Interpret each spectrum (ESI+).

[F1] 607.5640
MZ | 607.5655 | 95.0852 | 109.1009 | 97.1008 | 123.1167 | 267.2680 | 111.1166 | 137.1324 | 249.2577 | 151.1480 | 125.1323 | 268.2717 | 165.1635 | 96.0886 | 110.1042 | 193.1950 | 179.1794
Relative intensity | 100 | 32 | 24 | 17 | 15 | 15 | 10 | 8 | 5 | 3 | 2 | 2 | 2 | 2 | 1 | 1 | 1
Ion formula C39H75O4+; adduct and structure open. tR 25.0 min.
Peak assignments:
607.5655 C39H75O4+ precursor
267.2680 C18H35O+
249.2577 C18H33+
165.1635 C12H21+
151.1480 C11H19+
137.1324 C10H17+
125.1323 C9H17+
123.1167 C9H15+
111.1166 C8H15+
109.1009 C8H13+
97.1008 C7H13+
95.0852 C7H11+

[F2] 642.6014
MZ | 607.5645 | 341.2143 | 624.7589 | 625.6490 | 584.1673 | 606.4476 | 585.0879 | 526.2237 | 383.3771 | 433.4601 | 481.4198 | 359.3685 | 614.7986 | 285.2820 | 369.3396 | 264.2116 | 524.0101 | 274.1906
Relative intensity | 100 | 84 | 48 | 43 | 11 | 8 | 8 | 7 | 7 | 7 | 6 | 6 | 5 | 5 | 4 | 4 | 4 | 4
Ion formula probably C39H80NO5+. tR 25.0 min.

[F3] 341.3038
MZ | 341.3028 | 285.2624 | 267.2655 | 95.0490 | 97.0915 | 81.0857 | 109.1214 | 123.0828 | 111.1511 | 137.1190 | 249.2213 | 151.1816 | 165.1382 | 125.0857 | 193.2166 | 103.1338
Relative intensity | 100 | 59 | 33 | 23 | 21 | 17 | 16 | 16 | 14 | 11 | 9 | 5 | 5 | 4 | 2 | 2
Ion formula probably C21H41O3+. A better scan would help confirm this. Some main peaks are unassigned, so the spectrum may be mixed. tR 25.0 min.

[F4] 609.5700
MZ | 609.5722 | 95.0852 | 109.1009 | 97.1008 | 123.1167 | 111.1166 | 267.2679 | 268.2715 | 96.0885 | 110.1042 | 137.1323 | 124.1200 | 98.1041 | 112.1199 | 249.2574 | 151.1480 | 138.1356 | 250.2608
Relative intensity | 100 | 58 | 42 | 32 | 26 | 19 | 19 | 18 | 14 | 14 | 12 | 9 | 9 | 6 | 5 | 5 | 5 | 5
Low-mass fragments fit 151.1480 C11H19+, 137.1323 C10H17+, 123.1167 C9H15+, 111.1166 C8H15+, 109.1009 C8H13+, 97.1008 C7H13+, 95.0852 C7H11+. Tentative formulas, best first: C41H73N2O+ 0.33. tR 25.0 min.

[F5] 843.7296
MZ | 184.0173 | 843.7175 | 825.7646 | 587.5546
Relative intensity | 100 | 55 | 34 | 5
Ion formula C49H100N2O6P+; adduct and structure open. A better scan would help confirm this. tR 25.1 min.

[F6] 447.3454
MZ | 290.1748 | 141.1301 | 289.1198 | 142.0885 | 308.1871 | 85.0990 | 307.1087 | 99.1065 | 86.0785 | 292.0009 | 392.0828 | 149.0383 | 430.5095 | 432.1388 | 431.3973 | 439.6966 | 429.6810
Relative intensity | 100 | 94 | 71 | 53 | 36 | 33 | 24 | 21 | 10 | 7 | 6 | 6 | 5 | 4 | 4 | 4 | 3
Ion formula probably C28H47O4+. Some main peaks are unassigned, so the spectrum may be mixed. tR 25.1 min.

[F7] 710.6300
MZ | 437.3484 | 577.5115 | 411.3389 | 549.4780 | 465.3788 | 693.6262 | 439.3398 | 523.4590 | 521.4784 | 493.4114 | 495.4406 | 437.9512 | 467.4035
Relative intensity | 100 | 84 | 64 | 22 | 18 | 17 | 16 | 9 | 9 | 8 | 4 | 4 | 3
Ion formula C43H84NO6+; adduct and structure open. A better scan would help confirm this. tR 25.3 min.

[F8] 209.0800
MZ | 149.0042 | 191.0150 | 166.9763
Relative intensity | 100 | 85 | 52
Ion formula probably C11H13O4+. A better scan would help confirm this. Some main peaks are unassigned, so the spectrum may be mixed. tR 25.4 min.

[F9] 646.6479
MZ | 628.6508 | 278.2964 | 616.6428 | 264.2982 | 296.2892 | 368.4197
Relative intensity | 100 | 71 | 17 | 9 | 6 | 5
Ion formula C43H84NO2+; adduct and structure open. A better scan would help confirm this. Some main peaks are unassigned, so the spectrum may be mixed. tR 25.4 min.

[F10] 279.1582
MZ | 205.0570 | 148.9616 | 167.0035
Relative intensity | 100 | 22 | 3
Ion formula probably C16H23O4+. Some main peaks are unassigned, so the spectrum may be mixed. tR 25.5 min.

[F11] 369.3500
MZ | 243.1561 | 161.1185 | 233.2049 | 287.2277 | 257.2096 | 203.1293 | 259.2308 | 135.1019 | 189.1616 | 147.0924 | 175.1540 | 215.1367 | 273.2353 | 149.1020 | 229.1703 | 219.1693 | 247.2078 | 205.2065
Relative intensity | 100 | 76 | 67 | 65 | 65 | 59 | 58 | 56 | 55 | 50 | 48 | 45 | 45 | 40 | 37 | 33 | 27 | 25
Ion formula probably C27H45+. A better scan would help confirm this. Some main peaks are unassigned, so the spectrum may be mixed. tR 25.7 min.

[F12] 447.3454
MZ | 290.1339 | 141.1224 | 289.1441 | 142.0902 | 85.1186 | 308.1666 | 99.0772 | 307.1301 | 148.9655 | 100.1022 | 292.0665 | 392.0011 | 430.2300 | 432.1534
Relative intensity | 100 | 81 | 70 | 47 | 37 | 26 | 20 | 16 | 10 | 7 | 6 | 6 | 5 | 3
Ion formula probably C28H47O4+. A better scan would help confirm this. Some main peaks are unassigned, so the spectrum may be mixed. tR 25.7 min.

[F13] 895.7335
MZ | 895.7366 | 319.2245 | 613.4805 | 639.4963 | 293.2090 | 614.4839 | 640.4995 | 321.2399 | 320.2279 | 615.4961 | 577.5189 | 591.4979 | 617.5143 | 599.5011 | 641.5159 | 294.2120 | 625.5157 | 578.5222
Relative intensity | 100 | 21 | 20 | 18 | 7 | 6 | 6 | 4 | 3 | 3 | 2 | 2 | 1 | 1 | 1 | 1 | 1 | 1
Ion formula probably C55H100NaO7+. tR 25.8 min.
Peak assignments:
895.7366 C55H100NaO7+ precursor
639.4963 C39H68NaO5+
617.5143 C39H69O5+
591.4979 C37H67O5+
577.5189 C37H69O4+
321.2399 C18H34NaO3+
319.2245 C18H32NaO3+
293.2090 C16H30NaO3+

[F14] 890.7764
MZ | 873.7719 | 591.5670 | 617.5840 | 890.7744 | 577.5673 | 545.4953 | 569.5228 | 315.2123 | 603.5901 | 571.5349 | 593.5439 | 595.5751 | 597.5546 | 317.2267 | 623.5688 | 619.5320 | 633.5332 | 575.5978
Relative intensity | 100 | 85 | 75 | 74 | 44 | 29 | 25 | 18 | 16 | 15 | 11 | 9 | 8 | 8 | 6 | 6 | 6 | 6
Ion formula probably C55H104NO7+. A better scan would help confirm this. tR 25.8 min.

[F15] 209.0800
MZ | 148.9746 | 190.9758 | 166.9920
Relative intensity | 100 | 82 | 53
Likely inorganic or metal-containing ion. tR 25.9 min.

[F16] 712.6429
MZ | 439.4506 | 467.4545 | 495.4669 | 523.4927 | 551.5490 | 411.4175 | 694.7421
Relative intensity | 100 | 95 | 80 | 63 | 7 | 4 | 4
Ion formula probably C43H86NO6+. tR 25.9 min.

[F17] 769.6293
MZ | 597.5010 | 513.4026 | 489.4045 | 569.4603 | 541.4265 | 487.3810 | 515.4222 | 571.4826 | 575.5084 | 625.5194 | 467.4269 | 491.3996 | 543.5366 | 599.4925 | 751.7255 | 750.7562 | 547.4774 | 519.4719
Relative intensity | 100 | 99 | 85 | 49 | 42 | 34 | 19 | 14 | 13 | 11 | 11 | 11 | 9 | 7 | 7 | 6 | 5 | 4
Ion formula probably C47H86NaO6+. A better scan would help confirm this. tR 26.0 min.

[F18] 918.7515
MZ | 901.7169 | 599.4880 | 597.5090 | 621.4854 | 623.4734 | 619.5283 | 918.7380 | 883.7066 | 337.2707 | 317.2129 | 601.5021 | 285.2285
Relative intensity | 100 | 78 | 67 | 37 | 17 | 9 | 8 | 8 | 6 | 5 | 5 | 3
Ion formula probably C59H100NO6+. A better scan would help confirm this. tR 26.2 min.
Peak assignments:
621.4854 C41H65O4+
619.5283 C39H71O5+
599.4880 C38H65NO4+•
597.5090 C36H69O6+

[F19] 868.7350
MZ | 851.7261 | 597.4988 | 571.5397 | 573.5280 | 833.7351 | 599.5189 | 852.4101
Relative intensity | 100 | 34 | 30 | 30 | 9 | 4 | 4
Ion formula probably C55H98NO6+. A better scan would help confirm this. Some main peaks are unassigned, so the spectrum may be mixed. tR 26.2 min.

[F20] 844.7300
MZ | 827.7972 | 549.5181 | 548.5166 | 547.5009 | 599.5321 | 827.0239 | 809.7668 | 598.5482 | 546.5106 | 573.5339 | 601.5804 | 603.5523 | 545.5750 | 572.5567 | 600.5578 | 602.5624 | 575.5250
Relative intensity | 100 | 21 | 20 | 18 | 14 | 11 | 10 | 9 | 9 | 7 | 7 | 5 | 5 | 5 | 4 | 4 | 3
Ion formula probably C53H96NO6+. The selected precursor is its M+2 isotope peak. tR 26.3 min.

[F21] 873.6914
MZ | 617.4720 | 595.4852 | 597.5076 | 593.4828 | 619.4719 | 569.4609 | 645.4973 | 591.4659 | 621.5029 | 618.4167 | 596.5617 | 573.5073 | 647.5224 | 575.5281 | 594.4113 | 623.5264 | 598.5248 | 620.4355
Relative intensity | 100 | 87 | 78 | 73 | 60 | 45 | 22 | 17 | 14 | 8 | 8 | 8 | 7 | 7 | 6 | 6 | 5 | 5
Likely formula C55H94O6 ([M+Na]+, ion C55H94NaO6+). Likely class: Glycerolipids. A better scan would help confirm this. tR 26.5 min.
Peak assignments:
621.5029 C36H70NaO6+
619.4719 C41H63O4+
617.4720 C36H66NaO6+
595.4852 C41H64NaO+
573.5073 C34H69O6+

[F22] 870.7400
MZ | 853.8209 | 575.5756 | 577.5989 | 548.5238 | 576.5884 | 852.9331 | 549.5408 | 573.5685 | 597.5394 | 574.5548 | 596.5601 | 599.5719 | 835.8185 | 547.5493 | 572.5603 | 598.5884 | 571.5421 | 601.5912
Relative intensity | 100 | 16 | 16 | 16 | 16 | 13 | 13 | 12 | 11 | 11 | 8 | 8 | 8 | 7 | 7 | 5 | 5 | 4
Ion formula C55H98NO6+; adduct and structure open. The selected precursor is its M+2 isotope peak. tR 26.5 min.

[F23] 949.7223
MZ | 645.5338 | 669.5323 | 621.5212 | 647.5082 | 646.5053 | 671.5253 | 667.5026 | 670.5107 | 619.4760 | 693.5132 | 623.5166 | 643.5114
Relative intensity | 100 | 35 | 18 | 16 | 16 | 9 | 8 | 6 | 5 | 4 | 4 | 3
Ion formula probably C61H98NaO6+. tR 26.5 min.
Peak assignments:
671.5253 C42H71O6+
667.5026 C44H68NaO3+
646.5053 C45H67NaO+•

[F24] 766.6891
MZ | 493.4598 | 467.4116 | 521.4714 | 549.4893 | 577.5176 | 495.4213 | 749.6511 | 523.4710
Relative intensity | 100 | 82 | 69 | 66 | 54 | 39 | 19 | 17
Likely formula C47H88O6 ([M+NH4]+, ion C47H92NO6+). tR 26.5 min.

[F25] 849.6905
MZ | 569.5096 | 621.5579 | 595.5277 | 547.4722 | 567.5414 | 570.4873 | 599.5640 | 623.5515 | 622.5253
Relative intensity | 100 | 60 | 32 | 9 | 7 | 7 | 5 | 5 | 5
Ion formula C53H94NaO6+; adduct and structure open. A better scan would help confirm this. tR 26.7 min.

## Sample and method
Mass spectrometer: LTQ Velos ETD
Run type: pooled QC
Method: LC-MS/MS lipidomics positive mode
Title: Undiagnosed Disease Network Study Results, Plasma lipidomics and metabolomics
